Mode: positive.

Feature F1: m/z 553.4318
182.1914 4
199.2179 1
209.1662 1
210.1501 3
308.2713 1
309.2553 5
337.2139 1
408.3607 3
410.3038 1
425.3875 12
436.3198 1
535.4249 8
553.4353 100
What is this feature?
Formula candidates: C30H57N4O5+, score 0.14. Observed at 41.6 min.

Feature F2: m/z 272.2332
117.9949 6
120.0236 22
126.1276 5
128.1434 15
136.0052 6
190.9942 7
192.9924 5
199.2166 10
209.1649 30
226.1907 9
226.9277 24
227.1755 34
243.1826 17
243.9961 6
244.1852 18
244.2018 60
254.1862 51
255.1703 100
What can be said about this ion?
Losses from the precursor: C2H4 to 244.2018, C2H7N to 227.1755. Fragments with one fitting formula: 128.1434 C8H18N+. Observed at 40.1 min.

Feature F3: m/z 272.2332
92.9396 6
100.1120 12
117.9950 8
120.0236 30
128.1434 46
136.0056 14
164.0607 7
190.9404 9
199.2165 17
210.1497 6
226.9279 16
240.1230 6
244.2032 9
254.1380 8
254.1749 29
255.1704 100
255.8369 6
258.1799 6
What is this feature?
Fragments with one fitting formula: 128.1434 C8H18N+, 100.1120 C6H14N+. Observed at 43.0 min.

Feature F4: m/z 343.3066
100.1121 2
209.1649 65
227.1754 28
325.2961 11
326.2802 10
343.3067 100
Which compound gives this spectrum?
The ion is C18H39N4O2+. Observed at 41.4 min.

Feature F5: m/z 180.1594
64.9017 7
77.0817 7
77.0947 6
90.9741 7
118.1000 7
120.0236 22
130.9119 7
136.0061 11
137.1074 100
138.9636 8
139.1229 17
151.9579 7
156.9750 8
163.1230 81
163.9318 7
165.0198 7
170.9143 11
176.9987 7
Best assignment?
No annotation. Observed at 42.6 min.

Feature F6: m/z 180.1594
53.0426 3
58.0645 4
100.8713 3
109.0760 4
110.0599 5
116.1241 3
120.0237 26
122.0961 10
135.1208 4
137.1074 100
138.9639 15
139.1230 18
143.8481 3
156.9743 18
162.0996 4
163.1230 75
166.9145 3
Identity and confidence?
Unassigned. Observed at 43.8 min.

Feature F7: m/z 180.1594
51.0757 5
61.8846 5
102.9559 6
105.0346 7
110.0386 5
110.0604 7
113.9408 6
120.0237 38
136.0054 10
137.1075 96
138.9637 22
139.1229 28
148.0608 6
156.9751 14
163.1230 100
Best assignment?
Unknown. Observed at 40.6 min.

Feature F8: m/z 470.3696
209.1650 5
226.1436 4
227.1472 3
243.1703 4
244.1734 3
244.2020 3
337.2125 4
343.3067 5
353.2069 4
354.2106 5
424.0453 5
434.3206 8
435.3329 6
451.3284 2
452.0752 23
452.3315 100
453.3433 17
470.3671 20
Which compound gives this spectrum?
The ion is C24H48N5O4+. A better scan would help confirm this. Observed at 40.9 min.

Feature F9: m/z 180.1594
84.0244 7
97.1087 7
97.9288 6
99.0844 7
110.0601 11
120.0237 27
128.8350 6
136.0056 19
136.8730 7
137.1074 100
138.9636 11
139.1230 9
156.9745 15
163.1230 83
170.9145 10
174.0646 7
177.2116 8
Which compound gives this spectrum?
No confident match or formula. Observed at 40.1 min.

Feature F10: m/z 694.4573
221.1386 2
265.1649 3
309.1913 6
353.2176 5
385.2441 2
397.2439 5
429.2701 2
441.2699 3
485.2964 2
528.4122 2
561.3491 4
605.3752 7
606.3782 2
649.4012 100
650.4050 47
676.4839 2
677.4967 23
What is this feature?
Losses from the precursor: C2H7N to 649.4012. Formula candidates: C35H70NO8P2+, score 0.09. Observed at 45.0 min.

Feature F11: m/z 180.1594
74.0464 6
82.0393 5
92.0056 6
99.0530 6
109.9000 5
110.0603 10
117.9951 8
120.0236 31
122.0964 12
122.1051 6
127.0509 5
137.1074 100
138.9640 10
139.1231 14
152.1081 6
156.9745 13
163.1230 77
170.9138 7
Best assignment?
No annotation. Observed at 41.5 min.

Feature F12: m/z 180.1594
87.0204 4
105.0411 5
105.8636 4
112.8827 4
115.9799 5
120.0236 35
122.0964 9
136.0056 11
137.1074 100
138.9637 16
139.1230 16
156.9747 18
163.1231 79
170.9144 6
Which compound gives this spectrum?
Unknown. Observed at 45.0 min.

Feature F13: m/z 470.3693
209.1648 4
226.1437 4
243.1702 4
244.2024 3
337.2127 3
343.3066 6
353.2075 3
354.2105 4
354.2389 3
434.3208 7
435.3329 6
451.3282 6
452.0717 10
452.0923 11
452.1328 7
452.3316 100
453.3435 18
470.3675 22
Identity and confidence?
Tentative composition C24H48N5O4+. Another ion of the same compound would help confirm this. Observed at 43.2 min.

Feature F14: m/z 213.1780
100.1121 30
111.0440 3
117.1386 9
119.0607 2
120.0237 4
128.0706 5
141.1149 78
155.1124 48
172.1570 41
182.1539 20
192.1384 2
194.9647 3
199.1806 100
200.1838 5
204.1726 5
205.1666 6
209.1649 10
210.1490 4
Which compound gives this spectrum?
Unknown. Observed at 39.8 min.

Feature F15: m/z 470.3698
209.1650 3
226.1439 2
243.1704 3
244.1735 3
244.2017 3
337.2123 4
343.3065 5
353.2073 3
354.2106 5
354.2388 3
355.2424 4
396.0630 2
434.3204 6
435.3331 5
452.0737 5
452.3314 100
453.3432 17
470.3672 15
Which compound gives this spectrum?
Tentative composition C24H48N5O4+. Another ion of the same compound would help confirm this. Observed at 41.6 min.

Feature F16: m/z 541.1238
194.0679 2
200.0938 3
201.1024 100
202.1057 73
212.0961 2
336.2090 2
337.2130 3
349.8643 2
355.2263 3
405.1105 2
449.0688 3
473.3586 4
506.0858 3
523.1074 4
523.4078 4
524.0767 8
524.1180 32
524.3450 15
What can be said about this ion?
Formula candidates: C21H25N4O11S+, score 0.09. Observed at 43.9 min.

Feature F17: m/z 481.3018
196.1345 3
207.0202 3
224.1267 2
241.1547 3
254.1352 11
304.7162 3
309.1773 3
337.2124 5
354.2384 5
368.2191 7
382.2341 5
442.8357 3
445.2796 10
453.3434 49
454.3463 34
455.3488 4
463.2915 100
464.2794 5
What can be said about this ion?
Likely formula C24H40N4O6 ([M+H]+, ion C24H41N4O6+). Confidence 0.81. Observed at 39.1 min.
Assigned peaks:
m/z 463.2915 C24H39N4O5+ (loss of H2O)
m/z 445.2796 C24H37N4O4+ (loss of 2 H2O)
m/z 382.2341 C19H32N3O5+ (loss of C5H9NO)
m/z 368.2191 C18H30N3O5+
m/z 354.2384 C18H32N3O4+
m/z 337.2124 C18H29N2O4+
m/z 254.1352 C8H20N3O6+

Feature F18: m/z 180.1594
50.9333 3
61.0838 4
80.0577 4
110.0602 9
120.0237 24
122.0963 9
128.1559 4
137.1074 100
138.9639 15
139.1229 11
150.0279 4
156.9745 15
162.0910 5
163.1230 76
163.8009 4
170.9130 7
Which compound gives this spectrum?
No annotation. Observed at 38.4 min.

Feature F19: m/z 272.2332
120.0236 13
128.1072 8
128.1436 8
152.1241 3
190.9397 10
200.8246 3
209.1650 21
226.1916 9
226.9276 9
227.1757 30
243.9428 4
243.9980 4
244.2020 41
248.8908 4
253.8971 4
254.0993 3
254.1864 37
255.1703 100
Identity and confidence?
Losses from the precursor: C2H4 to 244.2020, C2H7N to 227.1757. Fragments with one fitting formula: 128.1436 C8H18N+. Observed at 41.3 min.

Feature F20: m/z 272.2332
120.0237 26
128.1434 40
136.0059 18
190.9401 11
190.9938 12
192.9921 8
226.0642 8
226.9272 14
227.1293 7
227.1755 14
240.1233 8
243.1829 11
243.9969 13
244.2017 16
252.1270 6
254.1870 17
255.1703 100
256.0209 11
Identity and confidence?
Losses from the precursor: C2H4 to 244.2017, C2H7N to 227.1755. Fragments with one fitting formula: 128.1434 C8H18N+. Observed at 40.7 min.

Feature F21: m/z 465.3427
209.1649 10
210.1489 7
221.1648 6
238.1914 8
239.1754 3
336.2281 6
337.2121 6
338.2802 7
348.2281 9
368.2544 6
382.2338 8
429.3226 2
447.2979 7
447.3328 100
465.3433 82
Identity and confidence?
Losses from the precursor: H2O to 447.3328. Formula candidates: C25H45N4O4+, score 0.57; C23H50N2O5P+, score 0.22. The first would be C25H44N4O4 as [M+H]+. Assuming C25H45N4O4+: fragment formulas: 447.3328 C25H43N4O3+, 368.2544 C19H34N3O4+, 348.2281 C19H30N3O3+, 338.2802 C19H36N3O2+, 337.2121 C18H29N2O4+, 336.2281 C18H30N3O3+, 238.1914 C13H24N3O+, 221.1648 C13H21N2O+, 210.1489 C12H20NO2+, 209.1649 C12H21N2O+. Observed at 39.8 min.

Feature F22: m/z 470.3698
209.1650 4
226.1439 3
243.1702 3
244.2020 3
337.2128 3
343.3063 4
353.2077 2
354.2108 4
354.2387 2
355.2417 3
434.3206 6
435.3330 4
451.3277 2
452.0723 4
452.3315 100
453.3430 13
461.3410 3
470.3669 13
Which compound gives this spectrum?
Tentative composition C24H48N5O4+. Another ion of the same compound would help confirm this. Observed at 42.4 min.

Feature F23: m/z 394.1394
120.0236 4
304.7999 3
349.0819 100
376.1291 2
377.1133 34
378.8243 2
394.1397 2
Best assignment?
Likely formula C21H19N3O5 ([M+H]+, ion C21H20N3O5+). Confidence 0.72. Observed at 44.4 min.
Assigned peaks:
m/z 394.1397 C21H20N3O5+ precursor
m/z 377.1133 C21H17N2O5+ (loss of NH3)
m/z 349.0819 C19H13N2O5+ (loss of C2H7N)

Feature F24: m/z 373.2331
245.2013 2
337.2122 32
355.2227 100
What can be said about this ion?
Likely formula C18H32N2O6 ([M+H]+, ion C18H33N2O6+). Confidence 0.99. Observed at 42.3 min.
Assigned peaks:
m/z 355.2227 C18H31N2O5+ (loss of H2O)
m/z 337.2122 C18H29N2O4+ (loss of 2 H2O)
Possible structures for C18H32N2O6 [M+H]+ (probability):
O=C(O)CCCCC(=O)NCCCCCCNC(=O)CCCCC(=O)O, p=0.23
O=C(O)CCCCCNC(=O)CCCCCNC(=O)CCCCC(=O)O (in silico), p=0.13
something else, p=0.64

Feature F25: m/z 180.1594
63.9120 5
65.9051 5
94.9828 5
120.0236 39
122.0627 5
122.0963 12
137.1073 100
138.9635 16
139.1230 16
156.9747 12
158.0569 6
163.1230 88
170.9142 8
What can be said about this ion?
Unknown. Observed at 43.2 min.

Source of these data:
Source given for the study: environmental samples
Instrument: LTQ Orbitrap Velos Pro
Preparation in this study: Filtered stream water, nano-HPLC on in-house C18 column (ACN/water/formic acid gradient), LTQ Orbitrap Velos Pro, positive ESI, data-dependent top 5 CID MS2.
Run details: health: hydraulic fracturing impacted; microcosm type: biotic; time: day 0; treatment: DBNPA biocide; material: stream water; setting: Alex Branch stream
Title: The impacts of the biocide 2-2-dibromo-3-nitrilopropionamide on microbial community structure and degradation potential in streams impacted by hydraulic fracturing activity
